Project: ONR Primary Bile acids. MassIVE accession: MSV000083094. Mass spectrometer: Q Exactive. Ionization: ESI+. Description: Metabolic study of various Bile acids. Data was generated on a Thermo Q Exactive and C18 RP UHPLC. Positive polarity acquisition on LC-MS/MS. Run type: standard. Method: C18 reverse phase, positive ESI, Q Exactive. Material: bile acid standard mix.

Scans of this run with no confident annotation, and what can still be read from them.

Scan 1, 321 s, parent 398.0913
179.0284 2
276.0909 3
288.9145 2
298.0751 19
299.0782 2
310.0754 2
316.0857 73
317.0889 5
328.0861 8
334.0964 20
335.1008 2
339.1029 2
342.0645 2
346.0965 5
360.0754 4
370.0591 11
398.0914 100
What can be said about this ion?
Precursor loses C2H4 to 370.0591. Formula candidates: C17H20NO8S+ 0.52. If C17H20NO8S+: fragment formulas: 370.0591 C15H16NO8S+, 360.0754 C14H18NO8S+, 328.0861 C14H18NO6S+, 316.0857 C13H18NO6S+, 298.0751 C13H16NO5S+. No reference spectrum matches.

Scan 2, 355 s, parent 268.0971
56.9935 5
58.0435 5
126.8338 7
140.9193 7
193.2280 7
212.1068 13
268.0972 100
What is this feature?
Tentative composition C16H14NO3+.

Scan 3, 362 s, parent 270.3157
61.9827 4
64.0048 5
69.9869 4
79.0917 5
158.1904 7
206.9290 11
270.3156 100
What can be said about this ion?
Tentative composition C18H40N+.

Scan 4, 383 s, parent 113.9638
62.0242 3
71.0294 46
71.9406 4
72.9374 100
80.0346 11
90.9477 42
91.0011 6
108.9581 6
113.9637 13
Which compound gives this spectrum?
Likely iron adduct ion: FeC2H4NO+.

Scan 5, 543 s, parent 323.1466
77.0757 6
91.8675 9
160.1791 7
209.0802 9 C11H13O4+
235.1303 15 C12H20NaO3+ (C3H4O3 lost)
238.2586 8
265.1047 28 C12H18NaO5+ (C3H6O lost)
323.1464 100 precursor
Identity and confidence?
Likely formula C15H24O6 ([M+Na]+, ion C15H24NaO6+).

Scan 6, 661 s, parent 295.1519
90.9767 51
101.0877 7
123.0416 39 C5H8NaO2+
158.9637 22
165.0888 10 C8H14NaO2+
179.0680 32 C8H12NaO3+
181.0829 11 C8H14NaO3+
195.0995 39 C9H16NaO3+
237.1099 75 C11H18NaO4+ (C3H6O lost)
295.1517 100 precursor
What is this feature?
Tentative composition C14H24NaO5+.

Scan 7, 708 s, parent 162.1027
62.9909 1
73.0286 4
80.0496 2 C5H6N+ (C4H6N2 lost)
91.8695 2
100.0758 3
110.9414 1
112.9672 1
120.0802 1 C8H10N+ (CH2N2 lost)
121.0758 4 C7H9N2+ (C2H3N lost)
121.9658 2
122.0713 2 C6H8N3+ (C3H4 lost)
122.0837 2 C7H10N2+•
122.0964 4 C8H12N+ (CN2 lost)
123.0792 1 C6H9N3+•
131.1717 1
135.0925 3 C8H11N2+ (HCN lost)
138.9926 4
145.0760 2 C9H9N2+ (NH3 lost)
147.0789 2 C8H9N3+•
162.1023 100 precursor
Annotation?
Tentative composition C9H12N3+.

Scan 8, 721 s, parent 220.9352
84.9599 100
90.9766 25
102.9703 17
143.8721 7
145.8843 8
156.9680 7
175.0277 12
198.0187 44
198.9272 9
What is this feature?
Reads as inorganic or metal-containing ion.

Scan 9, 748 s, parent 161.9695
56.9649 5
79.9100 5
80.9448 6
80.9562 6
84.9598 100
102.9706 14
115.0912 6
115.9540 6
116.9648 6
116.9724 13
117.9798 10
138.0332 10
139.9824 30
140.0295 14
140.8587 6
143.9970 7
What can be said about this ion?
Reads as inorganic or metal-containing ion.
